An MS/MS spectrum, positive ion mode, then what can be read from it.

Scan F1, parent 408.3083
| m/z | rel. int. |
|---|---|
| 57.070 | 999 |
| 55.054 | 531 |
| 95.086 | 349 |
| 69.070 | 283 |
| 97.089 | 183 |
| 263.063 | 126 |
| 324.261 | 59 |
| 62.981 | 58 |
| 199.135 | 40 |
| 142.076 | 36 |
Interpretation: Fragments with one fitting formula: 95.086 C7H11+, 69.070 C5H9+, 57.070 C4H9+, 55.054 C4H7+. Observed at 7.4 min.

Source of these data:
Species: Tunicata
Mass spectrometer: 6545 Q-TOF LC/MS
Preparation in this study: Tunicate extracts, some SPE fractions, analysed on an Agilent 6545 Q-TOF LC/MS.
Material: tunicate
Method: Agilent 6545 Q-TOF LC/MS
Data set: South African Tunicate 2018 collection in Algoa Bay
